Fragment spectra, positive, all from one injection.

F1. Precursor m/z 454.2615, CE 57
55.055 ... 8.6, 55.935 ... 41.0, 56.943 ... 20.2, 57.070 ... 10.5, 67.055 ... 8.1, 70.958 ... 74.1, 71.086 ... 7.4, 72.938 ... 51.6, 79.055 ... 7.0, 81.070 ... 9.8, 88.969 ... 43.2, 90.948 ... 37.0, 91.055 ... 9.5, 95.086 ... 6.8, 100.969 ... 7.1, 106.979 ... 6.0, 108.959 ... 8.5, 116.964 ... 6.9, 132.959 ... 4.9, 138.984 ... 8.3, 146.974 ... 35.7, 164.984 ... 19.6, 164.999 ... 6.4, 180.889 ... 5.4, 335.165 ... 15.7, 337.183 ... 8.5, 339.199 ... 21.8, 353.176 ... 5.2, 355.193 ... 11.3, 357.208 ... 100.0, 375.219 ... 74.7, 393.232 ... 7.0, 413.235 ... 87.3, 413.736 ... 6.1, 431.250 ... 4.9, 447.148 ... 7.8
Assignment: Fragments with one fitting formula: 95.086 C7H11+, 91.055 C7H7+, 81.070 C6H9+, 79.055 C6H7+, 67.055 C5H7+, 57.070 C4H9+, 55.055 C4H7+. Formula: undetermined. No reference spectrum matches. tR 24 s.

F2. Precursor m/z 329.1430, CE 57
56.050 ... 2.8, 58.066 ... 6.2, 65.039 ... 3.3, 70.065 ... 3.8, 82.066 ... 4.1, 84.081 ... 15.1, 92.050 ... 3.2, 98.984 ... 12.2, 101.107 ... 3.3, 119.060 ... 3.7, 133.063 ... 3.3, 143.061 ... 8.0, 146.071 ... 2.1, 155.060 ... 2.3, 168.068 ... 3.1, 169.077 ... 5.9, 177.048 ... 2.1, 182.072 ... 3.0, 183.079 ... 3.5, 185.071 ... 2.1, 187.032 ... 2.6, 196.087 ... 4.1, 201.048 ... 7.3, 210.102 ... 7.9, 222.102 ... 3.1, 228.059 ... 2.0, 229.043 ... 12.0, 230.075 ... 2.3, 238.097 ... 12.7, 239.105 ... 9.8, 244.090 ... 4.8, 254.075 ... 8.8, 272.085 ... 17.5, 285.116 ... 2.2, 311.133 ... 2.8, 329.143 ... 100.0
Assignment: Neutral losses: H2O to 311.133. Fragments with one fitting formula: 169.077 C11H9N2+, 146.071 C8H8N3+, 143.061 C9H7N2+, 119.060 C7H7N2+, 101.107 C5H13N2+, 92.050 C6H6N+, 84.081 C5H10N+, 82.066 C5H8N+, 70.065 C4H8N+, 65.039 C5H5+, 58.066 C3H8N+, 56.050 C3H6N+. Commonly read as 84.081 (lysine or pipecolate immonium), 70.065 (proline immonium), though other structures fit. Formula: undetermined. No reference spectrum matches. tR 61 s.

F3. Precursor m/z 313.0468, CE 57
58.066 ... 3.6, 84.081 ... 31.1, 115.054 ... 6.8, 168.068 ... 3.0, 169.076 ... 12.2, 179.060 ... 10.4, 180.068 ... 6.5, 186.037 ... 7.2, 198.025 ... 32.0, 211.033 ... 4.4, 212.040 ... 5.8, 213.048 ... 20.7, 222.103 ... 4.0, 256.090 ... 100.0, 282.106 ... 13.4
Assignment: Fragments with one fitting formula: 115.054 C9H7+, 84.081 C5H10N+. Commonly read as 84.081 (lysine or pipecolate immonium), though other structures fit. Formula: undetermined. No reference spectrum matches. The spectrum may be mixed. tR 100 s.

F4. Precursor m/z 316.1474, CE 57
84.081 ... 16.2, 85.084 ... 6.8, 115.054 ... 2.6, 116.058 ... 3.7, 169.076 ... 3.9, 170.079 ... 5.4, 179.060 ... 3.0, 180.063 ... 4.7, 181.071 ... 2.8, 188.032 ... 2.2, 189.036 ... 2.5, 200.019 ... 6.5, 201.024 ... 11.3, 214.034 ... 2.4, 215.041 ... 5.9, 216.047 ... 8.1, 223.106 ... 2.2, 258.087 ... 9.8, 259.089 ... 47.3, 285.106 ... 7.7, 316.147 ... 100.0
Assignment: Neutral losses: CH5N to 285.106. Fragments with one fitting formula: 115.054 C9H7+, 84.081 C5H10N+. Commonly read as 84.081 (lysine or pipecolate immonium), though other structures fit. Formula: undetermined. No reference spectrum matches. tR 104 s.

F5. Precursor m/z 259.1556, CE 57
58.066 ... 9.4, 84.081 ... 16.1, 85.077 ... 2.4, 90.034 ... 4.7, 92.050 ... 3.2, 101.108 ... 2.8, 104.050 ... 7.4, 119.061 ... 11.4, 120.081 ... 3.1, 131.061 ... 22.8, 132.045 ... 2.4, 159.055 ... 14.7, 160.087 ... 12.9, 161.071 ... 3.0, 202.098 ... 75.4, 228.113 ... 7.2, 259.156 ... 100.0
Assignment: C14H19N4O+; most likely C14H18N4O as [M+H]+. No structure assigned. tR 114 s.
Peak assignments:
58.066 = C3H8N+
84.081 = C5H10N+
90.034 = C6H4N+
92.050 = C6H6N+
104.050 = C7H6N+
119.061 = C7H7N2+
120.081 = C8H10N+
131.061 = C8H7N2+
159.055 = C9H7N2O+
160.087 = C9H10N3+ loss of C5H9NO
202.098 = C11H12N3O+ loss of C3H7N
228.113 = C13H14N3O+ loss of CH5N
259.156 = precursor
Possible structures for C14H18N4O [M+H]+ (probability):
22% CN1CCN(C2=Nc3ccccc3NC(=O)C2)CC1
4% CN1CCN(C2=NCC(=O)Nc3ccccc32)CC1
74% not listed

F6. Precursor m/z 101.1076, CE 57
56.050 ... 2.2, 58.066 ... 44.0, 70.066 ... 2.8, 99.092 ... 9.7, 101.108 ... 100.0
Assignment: [M+H]+ of C5H12N2, probably N-Methylpiperazine, CN1CCNCC1. tR 146 s.
Peak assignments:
56.050 = C3H6N+ loss of C2H7N
58.066 = C3H8N+ loss of C2H5N
70.066 = C4H8N+ loss of CH5N
101.108 = precursor
Possible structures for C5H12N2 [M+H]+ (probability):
78% N-Methylpiperazine, CN1CCNCC1
22% not listed

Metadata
MS platform: Thermo Q Exactive HF hybrid Orbitrap
Run type: medium control
Material: bacterial growth medium
Medium: Brain Heart Infusion
Treatment: Olanzapine
Dose: 20 µM
Dataset: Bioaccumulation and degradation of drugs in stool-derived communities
